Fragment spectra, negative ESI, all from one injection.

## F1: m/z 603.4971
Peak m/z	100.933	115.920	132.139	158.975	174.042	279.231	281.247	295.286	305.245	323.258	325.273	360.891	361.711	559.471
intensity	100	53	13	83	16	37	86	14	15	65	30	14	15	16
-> Composition C38H67O5-; not identified further. A better scan would help confirm this. Some main peaks are unassigned, so the spectrum may be mixed. Elutes at 5.1 min. CE 35.

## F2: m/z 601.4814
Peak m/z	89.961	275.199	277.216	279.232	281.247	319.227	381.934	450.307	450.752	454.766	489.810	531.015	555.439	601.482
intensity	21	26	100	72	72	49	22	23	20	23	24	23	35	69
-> Ion C38H65O5-, likely [M-H]- of C38H66O5; structure open. A better scan would help confirm this. Elutes at 5.1 min. CE 35.
Peaks: 275.199 C18H27O2- | 277.216 C18H29O2- | 279.232 C18H31O2- | 281.247 C18H33O2- | 319.227 C20H31O3- | 555.439 C36H59O4- | 601.482 C38H65O5- precursor

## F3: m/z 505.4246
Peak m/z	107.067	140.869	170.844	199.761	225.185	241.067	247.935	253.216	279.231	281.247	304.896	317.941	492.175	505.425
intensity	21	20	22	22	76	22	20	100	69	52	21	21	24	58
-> Ion C32H57O4-, likely [M-H]- of C32H58O4; structure open. Elutes at 5.1 min. CE 35.
Peaks: 225.185 C14H25O2- | 253.216 C16H29O2- | 279.231 C18H31O2- | 281.247 C18H33O2- | 505.425 C32H57O4- precursor
Possible structures for C32H58O4 [M-H]- (probability): 8-[(Z)-tetradec-9-enoyl]oxyoctadec-9-enoic acid, CCCCC=CCCCCCCCC(=O)OC(C=CCCCCCCCC)CCCCCCC(=O)O 0.30 | 3-[(9Z,12Z)-octadeca-9,12-dienoyl]oxytetradecanoic acid, CCCCCC=CCC=CCCCCCCCC(=O)OC(CCCCCCCCCCC)CC(=O)O 0.05 | 7-[(9Z,12Z)-octadeca-9,12-dienoyl]oxytetradecanoic acid, CCCCCC=CCC=CCCCCCCCC(=O)OC(CCCCCCC)CCCCCC(=O)O 0.04 | 6-[(9Z,12Z)-octadeca-9,12-dienoyl]oxytetradecanoic acid, CCCCCC=CCC=CCCCCCCCC(=O)OC(CCCCCCCC)CCCCC(=O)O 0.04 | 10-[(9Z,12Z)-octadeca-9,12-dienoyl]oxytetradecanoic acid, CCCCCC=CCC=CCCCCCCCC(=O)OC(CCCC)CCCCCCCCC(=O)O 0.03 | something else 0.54

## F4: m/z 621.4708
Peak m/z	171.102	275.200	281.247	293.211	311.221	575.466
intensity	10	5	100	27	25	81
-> Best ion formula, uncertain: C35H66NaO7-. This ion alone may not settle the call. Elutes at 5.0 min. CE 35.
Peaks: 171.102 C9H15O3- | 575.466 C34H64NaO5-

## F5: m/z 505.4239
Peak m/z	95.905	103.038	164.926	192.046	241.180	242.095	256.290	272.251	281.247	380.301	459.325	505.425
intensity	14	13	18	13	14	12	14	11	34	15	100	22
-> Best ion formula, uncertain: C32H57O4-. A better scan would help confirm this. Some main peaks are unassigned, so the spectrum may be mixed. Elutes at 5.0 min. CE 35.

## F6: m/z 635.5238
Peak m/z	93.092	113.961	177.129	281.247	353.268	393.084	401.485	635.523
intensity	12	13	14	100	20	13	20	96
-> Composition C39H71O6-; not identified further. Elutes at 4.9 min. CE 35.
Peaks: 177.129 C12H17O- | 281.247 C18H33O2- | 353.268 C21H37O4- | 635.523 C39H71O6- precursor

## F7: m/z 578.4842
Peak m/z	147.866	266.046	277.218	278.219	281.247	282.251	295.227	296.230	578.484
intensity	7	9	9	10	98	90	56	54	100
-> Best ion formula, uncertain: C36H65O5-. What was isolated is the M+1 isotope of that ion. Elutes at 5.1 min. CE 35.

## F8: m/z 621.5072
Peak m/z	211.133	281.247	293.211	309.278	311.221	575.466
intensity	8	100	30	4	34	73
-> Best ion formula, uncertain: C38H69O6-. The spectrum may be mixed. Elutes at 4.9 min. CE 35.
Peaks: 211.133 C12H19O3- | 281.247 C18H33O2- | 293.211 C18H29O3- | 311.221 C18H31O4- | 575.466 C36H63O5-

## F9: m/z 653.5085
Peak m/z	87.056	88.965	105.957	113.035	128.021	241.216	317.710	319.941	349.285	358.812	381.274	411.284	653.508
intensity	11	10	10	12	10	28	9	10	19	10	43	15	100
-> Ion C37H69N2O7-, likely [M-H]- of C37H70N2O7; structure open. Likely class: Carboxylic acids and derivatives. A better scan would help confirm this. Elutes at 4.9 min. CE 35.
Peaks: 87.056 C3H7N2O- | 113.035 C4H5N2O2- | 128.021 CH6NO6- | 241.216 C15H29O2- | 349.285 C21H37N2O2- | 381.274 C21H37N2O4- | 411.284 C22H39N2O5- | 653.508 C37H69N2O7- precursor
Possible structures for C37H70N2O7 [M-H]- (probability): CC(C)CCCCCCCCCCCC(=O)OC(CCCCCCCCCCCC(C)C)CC(=O)NCC(=O)NC(CO)C(=O)O 0.24 | NAGlySer 15:0/17:0, CCCCCCCCCCCCCCC(=O)OC(CCCCCCCC)CCCCCCCC(=O)NCC(=O)NC(CO)C(=O)O 0.10 | something else 0.66

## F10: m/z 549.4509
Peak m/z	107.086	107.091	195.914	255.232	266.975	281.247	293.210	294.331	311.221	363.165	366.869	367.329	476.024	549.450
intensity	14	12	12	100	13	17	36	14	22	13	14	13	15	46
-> Best ion formula, uncertain: C34H61O5-. A better scan would help confirm this. Elutes at 5.0 min. CE 35.
Peaks: 107.086 C8H11- | 255.232 C16H31O2- | 281.247 C18H33O2- | 293.210 C18H29O3- | 311.221 C18H31O4- | 549.450 C34H61O5- precursor

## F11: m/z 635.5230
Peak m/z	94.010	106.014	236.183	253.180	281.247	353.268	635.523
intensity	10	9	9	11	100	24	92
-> Best ion formula, uncertain: C39H71O6-. Elutes at 5.0 min. CE 35.
Peaks: 253.180 C15H25O3- | 281.247 C18H33O2- | 353.268 C21H37O4- | 635.523 C39H71O6- precursor

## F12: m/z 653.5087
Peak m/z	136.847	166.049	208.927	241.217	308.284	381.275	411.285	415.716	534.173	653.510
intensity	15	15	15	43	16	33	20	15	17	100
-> Best ion formula, uncertain: C37H69N2O7-. Elutes at 5.1 min. CE 35.
Peaks: 166.049 C8H8NO3- | 241.217 C15H29O2- | 381.275 C21H37N2O4- | 411.285 C22H39N2O5- | 653.510 C37H69N2O7- precursor
Possible structures for C37H70N2O7 [M-H]- (probability): NAGlySer 15:0/17:0, CCCCCCCCCCCCCCC(=O)OC(CCCCCCCC)CCCCCCCC(=O)NCC(=O)NC(CO)C(=O)O 0.30 | CC(C)CCCCCCCCCCCC(=O)OC(CCCCCCCCCCCC(C)C)CC(=O)NCC(=O)NC(CO)C(=O)O 0.06 | CCCC(C)CCCCCCCCCC(CC(=O)NCC(=O)NC(CO)C(=O)O)OC(=O)CCCCCCCCCCCC(C)C 0.04 | something else 0.60

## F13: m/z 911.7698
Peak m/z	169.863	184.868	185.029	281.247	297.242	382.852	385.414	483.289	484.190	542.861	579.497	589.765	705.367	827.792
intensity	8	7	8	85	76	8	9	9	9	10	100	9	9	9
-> Best ion formula, uncertain: C58H103O7-. Elutes at 5.1 min. CE 35.
Peaks: 281.247 C18H33O2- | 297.242 C18H33O3- | 579.497 C36H67O5-

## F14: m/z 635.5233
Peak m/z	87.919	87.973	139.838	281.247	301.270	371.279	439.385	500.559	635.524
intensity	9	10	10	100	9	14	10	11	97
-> Best ion formula, uncertain: C39H71O6-. Elutes at 5.0 min. CE 35.
Peaks: 281.247 C18H33O2- | 371.279 C21H39O5- | 635.524 C39H71O6- precursor

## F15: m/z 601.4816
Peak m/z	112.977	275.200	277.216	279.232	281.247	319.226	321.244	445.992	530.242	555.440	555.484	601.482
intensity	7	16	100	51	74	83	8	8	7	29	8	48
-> Composition C38H65O5-; not identified further. A better scan would help confirm this. Elutes at 5.0 min. CE 35.
Peaks: 275.200 C18H27O2- | 277.216 C18H29O2- | 279.232 C18H31O2- | 281.247 C18H33O2- | 319.226 C20H31O3- | 321.244 C20H33O3- | 555.440 C36H59O4- | 601.482 C38H65O5- precursor

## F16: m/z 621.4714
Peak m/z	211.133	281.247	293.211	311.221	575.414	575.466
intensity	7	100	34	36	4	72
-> Best ion formula, uncertain: C37H65O7-. Elutes at 4.9 min. CE 35.
Peaks: 211.133 C12H19O3- | 281.247 C18H33O2- | 293.211 C18H29O3- | 311.221 C18H31O4- | 575.466 C36H63O5-

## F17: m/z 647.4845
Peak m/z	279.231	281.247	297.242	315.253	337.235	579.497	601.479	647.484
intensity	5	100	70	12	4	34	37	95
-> Best ion formula, uncertain: C37H68NaO7-. This ion alone may not settle the call. Elutes at 5.1 min. CE 35.
Peaks: 315.253 C18H35O4- | 601.479 C36H66NaO5- | 647.484 C37H68NaO7- precursor

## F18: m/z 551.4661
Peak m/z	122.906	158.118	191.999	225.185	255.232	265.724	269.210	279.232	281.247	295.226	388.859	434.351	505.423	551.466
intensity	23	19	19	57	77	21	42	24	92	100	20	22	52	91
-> Ion C34H63O5-, likely [M-H]- of C34H64O5; structure open. Elutes at 4.9 min. CE 35.
Peaks: 225.185 C14H25O2- | 255.232 C16H31O2- | 269.210 C16H29O3- | 279.232 C18H31O2- | 281.247 C18H33O2- | 295.226 C18H31O3- | 505.423 C32H57O4- | 551.466 C34H63O5- precursor

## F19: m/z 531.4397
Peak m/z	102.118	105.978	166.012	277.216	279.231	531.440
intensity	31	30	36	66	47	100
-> Best ion formula, uncertain: C34H59O4-. Elutes at 5.0 min. CE 35.
Peaks: 277.216 C18H29O2- | 279.231 C18H31O2- | 531.440 C34H59O4- precursor
Possible structures for C34H60O4 [M-H]- (probability): CCC=CCC=CCC=CCCCCCCCC(=O)OC(CCCCCCCCCCCCC)CC(=O)O 0.18 | CCCCCC=CCC=CCC=CCCCCC(=O)OC(CCCCCCCCCCCCC)CC(=O)O 0.13 | CCC=CCC=CCC=CCCCCCCCC(=O)OC(CCCCCCCC)CCCCCCC(=O)O 0.08 | CCC=CCC=CCC=CCCCCCCCC(=O)OC(CCCCCCC)CCCCCCCC(=O)O 0.06 | CCC=CCC=CCC=CCCCCCCCC(=O)OC(CCCCCCCCC)CCCCCC(=O)O 0.05 | something else 0.50

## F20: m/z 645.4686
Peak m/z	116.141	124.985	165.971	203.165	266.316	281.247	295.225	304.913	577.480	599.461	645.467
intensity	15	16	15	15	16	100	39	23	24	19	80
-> Best ion formula, uncertain: C37H66NaO7-. This ion alone may not settle the call. Elutes at 5.0 min. CE 35.
Peaks: 124.985 C3H2NaO4- | 203.165 C11H23O3- | 599.461 C36H64NaO5- | 645.467 C37H66NaO7- precursor

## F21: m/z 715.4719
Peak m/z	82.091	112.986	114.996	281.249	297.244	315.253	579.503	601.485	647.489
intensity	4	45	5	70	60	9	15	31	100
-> Best ion formula, uncertain: C40H66F3O7-. This ion alone may not settle the call. Elutes at 5.1 min. CE 35.
Peaks: 112.986 C2F3O2- | 281.249 C18H33O2- | 297.244 C18H33O3- | 315.253 C18H35O4-

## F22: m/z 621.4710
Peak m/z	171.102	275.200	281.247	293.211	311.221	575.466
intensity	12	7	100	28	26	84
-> Best ion formula, uncertain: C35H66NaO7-. This ion alone may not settle the call. Elutes at 5.1 min. CE 35.
Peaks: 171.102 C9H15O3- | 575.466 C34H64NaO5-

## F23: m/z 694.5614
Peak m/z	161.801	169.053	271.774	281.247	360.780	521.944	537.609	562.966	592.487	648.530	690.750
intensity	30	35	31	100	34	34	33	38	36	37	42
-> Reads as inorganic or metal-containing ion. Elutes at 5.0 min. CE 35.

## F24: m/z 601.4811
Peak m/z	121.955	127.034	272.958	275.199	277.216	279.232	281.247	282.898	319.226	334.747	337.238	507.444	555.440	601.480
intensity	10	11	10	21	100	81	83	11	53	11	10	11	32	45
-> Composition C38H65O5-; not identified further. A better scan would help confirm this. Elutes at 5.0 min. CE 35.
Peaks: 275.199 C18H27O2- | 277.216 C18H29O2- | 279.232 C18H31O2- | 281.247 C18H33O2- | 319.226 C20H31O3- | 337.238 C20H33O4- | 507.444 C32H59O4- | 555.440 C36H59O4- | 601.480 C38H65O5- precursor

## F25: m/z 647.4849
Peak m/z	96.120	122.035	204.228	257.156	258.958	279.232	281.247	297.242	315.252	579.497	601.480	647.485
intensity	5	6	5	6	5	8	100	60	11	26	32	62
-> Best ion formula, uncertain: C37H68NaO7-. This ion alone may not settle the call. Elutes at 5.0 min. CE 35.
Peaks: 257.156 C17H21O2- | 279.232 C18H31O2- | 315.252 C18H35O4- | 601.480 C36H66NaO5- | 647.485 C37H68NaO7- precursor

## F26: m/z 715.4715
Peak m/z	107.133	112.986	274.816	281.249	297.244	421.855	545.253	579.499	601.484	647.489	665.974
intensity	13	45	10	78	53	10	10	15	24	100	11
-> Ion C40H66F3O7-, likely [M+CF3COO]- of C38H66O5; structure open. This ion alone may not settle the call. Elutes at 5.0 min. CE 35.
Peaks: 112.986 C2F3O2- | 281.249 C18H33O2- | 297.244 C18H33O3-

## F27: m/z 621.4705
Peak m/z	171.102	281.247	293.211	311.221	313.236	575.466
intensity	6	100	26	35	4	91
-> Best ion formula, uncertain: C37H65O7-. Elutes at 5.0 min. CE 35.
Peaks: 171.102 C9H15O3- | 281.247 C18H33O2- | 293.211 C18H29O3- | 311.221 C18H31O4- | 575.466 C36H63O5-

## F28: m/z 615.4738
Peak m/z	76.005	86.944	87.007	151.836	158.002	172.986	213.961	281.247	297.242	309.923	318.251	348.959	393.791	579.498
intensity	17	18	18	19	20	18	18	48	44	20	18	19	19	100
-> Best ion formula, uncertain: C36H68ClO5-. This ion alone may not settle the call. Elutes at 5.0 min. CE 35.

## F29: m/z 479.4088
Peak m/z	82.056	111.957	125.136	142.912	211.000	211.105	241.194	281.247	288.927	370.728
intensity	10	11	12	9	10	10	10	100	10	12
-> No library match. Ranked ion formulas (unconfirmed): C30H55O4- (34% of fragment height). Elutes at 5.0 min. CE 35.

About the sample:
Source: Homo sapiens
Instrument: Obitrap ID-X Tribrid
Time: 872 days post-mortem
Material: tibial bone
Method: HILIC, negative ESI, metabolomics
Clinical group: deceased body donor
Decomposition stage: Skeletonised
Data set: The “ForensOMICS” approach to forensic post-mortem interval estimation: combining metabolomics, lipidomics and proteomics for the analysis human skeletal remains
